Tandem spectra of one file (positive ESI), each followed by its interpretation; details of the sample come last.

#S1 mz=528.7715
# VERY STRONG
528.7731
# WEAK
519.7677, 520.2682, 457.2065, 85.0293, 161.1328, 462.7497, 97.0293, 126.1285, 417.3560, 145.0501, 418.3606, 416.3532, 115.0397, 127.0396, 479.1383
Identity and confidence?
By mass alone: 161.1328 C12H17+, 145.0501 C6H9O4+, 127.0396 C6H7O3+, 126.1285 C8H16N+, 115.0397 C5H7O3+. No formula scored well. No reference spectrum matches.

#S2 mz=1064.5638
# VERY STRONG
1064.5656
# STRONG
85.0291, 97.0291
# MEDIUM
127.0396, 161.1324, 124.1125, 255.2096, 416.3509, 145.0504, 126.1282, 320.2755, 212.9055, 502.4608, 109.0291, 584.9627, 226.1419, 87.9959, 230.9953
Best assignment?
Tentatively CC1CCC2(NC1)OC1CC3C4CCC5CC(OC6OC(CO)C(OC7OC(CO)C(O)C(OC8OC(CO)C(O)C(O)C8O)C7OC7OC(CO)C(O)C(O)C7O)C(O)C6O)CCC5(C)C4CCC3(C)C1C2C or a related isomer (C51H85NO22, [M+H]+).
Annotated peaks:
- 1064.5656: precursor
- 161.1324: C12H17+
- 145.0504: C6H9O4+
- 127.0396: C6H7O3+
- 126.1282: C8H16N+
- 124.1125: C8H14N+
- 109.0291: C6H5O2+
- 97.0291: C5H5O2+
- 85.0291: C4H5O2+
Ranked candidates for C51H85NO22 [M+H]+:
- CC1CCC2(NC1)OC1CC3C4CCC5CC(OC6OC(CO)C(OC7OC(CO)C(O)C(OC8OC(CO)C(O)C(O)C8O)C7OC7OC(CO)C(O)C(O)C7O)C(O)C6O)CCC5(C)C4CCC3(C)C1C2C, p=0.18
- CC1CCC2(NC1)OC1CC3C4CCC5CC(OC6OC(CO)C(OC7OC(CO)C(O)C(OC8OC(CO)C(O)C(O)C8OC8OC(CO)C(O)C(O)C8O)C7O)C(O)C6O)CCC5(C)C4CCC3(C)C1C2C, p=0.06
- not listed, p=0.76

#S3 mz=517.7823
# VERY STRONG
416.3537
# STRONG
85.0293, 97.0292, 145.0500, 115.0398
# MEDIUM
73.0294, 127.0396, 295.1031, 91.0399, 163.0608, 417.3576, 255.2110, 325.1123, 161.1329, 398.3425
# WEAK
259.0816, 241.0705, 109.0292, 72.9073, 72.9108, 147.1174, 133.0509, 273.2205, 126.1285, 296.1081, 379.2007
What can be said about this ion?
By mass alone: 163.0608 C6H11O5+, 161.1329 C12H17+, 145.0500 C6H9O4+, 127.0396 C6H7O3+. No formula scored well. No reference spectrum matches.

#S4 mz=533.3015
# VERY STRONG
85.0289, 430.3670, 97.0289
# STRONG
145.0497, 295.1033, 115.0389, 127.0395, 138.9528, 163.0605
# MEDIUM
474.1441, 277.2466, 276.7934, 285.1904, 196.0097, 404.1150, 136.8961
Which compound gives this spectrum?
By mass alone: 163.0605 C6H11O5+, 145.0497 C6H9O4+, 127.0395 C6H7O3+, 115.0389 C5H7O3+, 97.0289 C5H5O2+, 85.0289 C4H5O2+. No formula scored well. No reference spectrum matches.

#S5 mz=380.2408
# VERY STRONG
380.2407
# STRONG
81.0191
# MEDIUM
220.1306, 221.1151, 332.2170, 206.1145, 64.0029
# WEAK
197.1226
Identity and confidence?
Ranked ion formulas (unconfirmed): C19H35NNaO5+ (69% of fragment height). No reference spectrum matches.

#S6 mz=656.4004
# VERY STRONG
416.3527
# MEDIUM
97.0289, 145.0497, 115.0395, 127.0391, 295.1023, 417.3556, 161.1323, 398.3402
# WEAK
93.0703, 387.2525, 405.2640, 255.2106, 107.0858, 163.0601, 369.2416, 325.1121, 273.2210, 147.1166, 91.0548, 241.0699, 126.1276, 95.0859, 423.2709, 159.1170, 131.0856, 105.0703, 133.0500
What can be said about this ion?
Tentative composition C34H58NO11+.
Annotated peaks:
- 416.3527: C27H46NO2+
- 405.2640: C24H37O5+
- 295.1023: C11H19O9+
- 255.2106: C19H27+
- 163.0601: C6H11O5+
- 161.1323: C12H17+
- 145.0497: C6H9O4+
- 127.0391: C6H7O3+
- 115.0395: C5H7O3+
- 107.0858: C8H11+
- 97.0289: C5H5O2+
- 93.0703: C7H9+

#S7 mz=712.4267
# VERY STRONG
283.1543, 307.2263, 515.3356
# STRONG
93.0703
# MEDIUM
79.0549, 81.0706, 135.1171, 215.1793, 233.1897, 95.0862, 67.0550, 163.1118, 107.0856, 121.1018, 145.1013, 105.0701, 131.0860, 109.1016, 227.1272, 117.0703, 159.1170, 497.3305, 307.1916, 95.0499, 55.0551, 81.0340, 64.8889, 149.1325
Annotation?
Ion C37H62NO12+, likely [M+NH4]+ of C37H58O12; structure open.
Annotated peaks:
- 307.1916: C18H27O4+
- 283.1543: C15H23O5+
- 233.1897: C16H25O+
- 215.1793: C16H23+
- 163.1118: C11H15O+
- 159.1170: C12H15+
- 149.1325: C11H17+
- 145.1013: C11H13+
- 135.1171: C10H15+
- 131.0860: C10H11+
- 121.1018: C9H13+
- 117.0703: C9H9+
- 109.1016: C8H13+
- 107.0856: C8H11+
- 105.0701: C8H9+
- 95.0862: C7H11+
- 95.0499: C6H7O+
- 93.0703: C7H9+
- 81.0706: C6H9+
- 81.0340: C5H5O+
- 79.0549: C6H7+
- 67.0550: C5H7+
- 55.0551: C4H7+

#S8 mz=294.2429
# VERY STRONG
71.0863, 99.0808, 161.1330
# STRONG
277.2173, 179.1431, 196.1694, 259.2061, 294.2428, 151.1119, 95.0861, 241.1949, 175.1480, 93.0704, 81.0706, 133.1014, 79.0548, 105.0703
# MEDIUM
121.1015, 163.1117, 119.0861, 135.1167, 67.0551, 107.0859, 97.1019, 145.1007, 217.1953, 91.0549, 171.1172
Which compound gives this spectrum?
Tentatively the lipid FA 18:3;O amide (C18H31NO2, [M+H]+).
Annotated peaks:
- 294.2428: precursor
- 277.2173: C18H29O2+ loss of NH3
- 259.2061: C18H27O+ loss of H2O + NH3
- 241.1949: C18H25+ loss of 2 H2O + NH3
- 217.1953: C16H25+ loss of C2H7NO2
- 196.1694: C12H22NO+ loss of C6H10O
- 179.1431: C12H19O+
- 175.1480: C13H19+
- 163.1117: C11H15O+
- 161.1330: C12H17+
- 151.1119: C10H15O+
- 145.1007: C11H13+
- 135.1167: C10H15+
- 133.1014: C10H13+
- 121.1015: C9H13+
- 119.0861: C9H11+
- 107.0859: C8H11+
- 105.0703: C8H9+
- 99.0808: C6H11O+
- 97.1019: C7H13+
- 95.0861: C7H11+
- 93.0704: C7H9+
- 91.0549: C7H7+
- 81.0706: C6H9+
- 79.0548: C6H7+
- 71.0863: C5H11+
- 67.0551: C5H7+

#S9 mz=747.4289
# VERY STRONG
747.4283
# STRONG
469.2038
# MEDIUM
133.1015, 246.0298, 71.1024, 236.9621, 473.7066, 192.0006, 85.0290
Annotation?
Tentative composition C39H64NaO12+.

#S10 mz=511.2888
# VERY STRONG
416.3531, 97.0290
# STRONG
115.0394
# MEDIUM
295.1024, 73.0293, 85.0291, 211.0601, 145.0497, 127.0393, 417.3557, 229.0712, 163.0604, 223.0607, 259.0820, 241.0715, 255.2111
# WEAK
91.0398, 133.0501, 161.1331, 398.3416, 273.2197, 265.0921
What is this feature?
By mass alone: 163.0604 C6H11O5+, 145.0497 C6H9O4+, 127.0393 C6H7O3+, 115.0394 C5H7O3+, 97.0290 C5H5O2+. No formula scored well. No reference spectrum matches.

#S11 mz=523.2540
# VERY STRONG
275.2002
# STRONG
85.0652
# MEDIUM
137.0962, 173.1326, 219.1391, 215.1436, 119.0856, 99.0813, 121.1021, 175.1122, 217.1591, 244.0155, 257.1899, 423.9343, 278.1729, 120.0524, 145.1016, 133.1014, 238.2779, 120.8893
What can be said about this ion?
By mass alone: 173.1326 C13H17+, 145.1016 C11H13+, 137.0962 C9H13O+, 133.1014 C10H13+, 119.0856 C9H11+, 85.0652 C5H9O+. No formula scored well. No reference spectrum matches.

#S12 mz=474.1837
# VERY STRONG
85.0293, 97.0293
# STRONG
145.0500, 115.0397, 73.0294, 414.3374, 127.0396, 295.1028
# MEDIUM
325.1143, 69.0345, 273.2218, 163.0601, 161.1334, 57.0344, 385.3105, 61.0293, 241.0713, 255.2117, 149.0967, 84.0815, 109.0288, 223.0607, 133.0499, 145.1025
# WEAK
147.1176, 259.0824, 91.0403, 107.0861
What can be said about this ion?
By mass alone: 149.0967 C10H13O+, 145.0500 C6H9O4+, 133.0499 C5H9O4+, 127.0396 C6H7O3+, 115.0397 C5H7O3+, 109.0288 C6H5O2+. No formula scored well. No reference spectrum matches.

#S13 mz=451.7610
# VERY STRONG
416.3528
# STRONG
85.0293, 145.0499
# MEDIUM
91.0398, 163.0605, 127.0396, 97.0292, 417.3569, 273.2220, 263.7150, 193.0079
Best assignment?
By mass alone: 163.0605 C6H11O5+, 145.0499 C6H9O4+, 127.0396 C6H7O3+. No formula scored well. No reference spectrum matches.

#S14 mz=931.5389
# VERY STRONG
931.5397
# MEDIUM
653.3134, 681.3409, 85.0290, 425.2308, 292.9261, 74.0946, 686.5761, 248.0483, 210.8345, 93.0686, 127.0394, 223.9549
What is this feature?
By mass alone: 127.0394 C6H7O3+, 85.0290 C4H5O2+. No formula scored well. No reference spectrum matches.

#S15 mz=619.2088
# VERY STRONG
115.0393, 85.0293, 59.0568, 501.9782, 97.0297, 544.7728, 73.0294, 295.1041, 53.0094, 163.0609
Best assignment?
Tentative composition C23H39O19+.
Annotated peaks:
- 295.1041: C11H19O9+
- 163.0609: C6H11O5+
- 115.0393: C5H7O3+
- 85.0293: C4H5O2+
- 73.0294: C3H5O2+

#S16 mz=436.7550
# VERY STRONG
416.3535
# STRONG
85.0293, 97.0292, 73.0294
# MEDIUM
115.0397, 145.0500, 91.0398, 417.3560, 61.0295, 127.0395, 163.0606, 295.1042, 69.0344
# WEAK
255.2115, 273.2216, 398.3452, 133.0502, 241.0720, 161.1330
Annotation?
By mass alone: 163.0606 C6H11O5+, 145.0500 C6H9O4+, 127.0395 C6H7O3+, 115.0397 C5H7O3+. No formula scored well. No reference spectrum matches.

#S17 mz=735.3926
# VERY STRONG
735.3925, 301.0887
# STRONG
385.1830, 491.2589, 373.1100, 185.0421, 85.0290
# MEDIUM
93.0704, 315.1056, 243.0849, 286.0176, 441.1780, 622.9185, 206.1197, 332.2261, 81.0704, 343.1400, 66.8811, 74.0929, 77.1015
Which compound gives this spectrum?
By mass alone: 93.0704 C7H9+, 85.0290 C4H5O2+, 81.0704 C6H9+. No formula scored well. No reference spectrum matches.

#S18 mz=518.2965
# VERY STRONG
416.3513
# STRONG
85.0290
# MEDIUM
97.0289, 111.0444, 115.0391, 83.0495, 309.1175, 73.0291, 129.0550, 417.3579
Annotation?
By mass alone: 129.0550 C6H9O3+, 115.0391 C5H7O3+, 111.0444 C6H7O2+, 97.0289 C5H5O2+, 85.0290 C4H5O2+, 83.0495 C5H7O+. No formula scored well. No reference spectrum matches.

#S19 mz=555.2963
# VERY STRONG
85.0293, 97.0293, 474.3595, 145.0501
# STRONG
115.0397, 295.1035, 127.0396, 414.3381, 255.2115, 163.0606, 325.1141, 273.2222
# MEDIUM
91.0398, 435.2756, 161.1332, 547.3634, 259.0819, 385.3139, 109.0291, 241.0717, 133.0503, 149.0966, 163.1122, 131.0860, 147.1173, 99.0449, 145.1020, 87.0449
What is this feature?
By mass alone: 163.1122 C11H15O+, 163.0606 C6H11O5+, 161.1332 C12H17+, 149.0966 C10H13O+, 147.1173 C11H15+, 145.1020 C11H13+, 145.0501 C6H9O4+, 133.0503 C5H9O4+, 131.0860 C10H11+, 127.0396 C6H7O3+, 109.0291 C6H5O2+. No formula scored well. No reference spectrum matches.

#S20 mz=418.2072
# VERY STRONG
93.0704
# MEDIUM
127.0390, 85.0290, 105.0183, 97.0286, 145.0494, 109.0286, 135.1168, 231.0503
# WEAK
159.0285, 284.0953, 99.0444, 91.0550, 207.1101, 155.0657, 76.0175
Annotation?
Ion C19H32NO9+, likely [M+NH4]+ of C19H28O9; structure open.
Annotated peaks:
- 231.0503: C9H11O7+
- 159.0285: C6H7O5+
- 145.0494: C6H9O4+
- 135.1168: C10H15+
- 127.0390: C6H7O3+
- 109.0286: C6H5O2+
- 105.0183: C3H5O4+
- 99.0444: C5H7O2+
- 97.0286: C5H5O2+
- 93.0704: C7H9+
- 85.0290: C4H5O2+
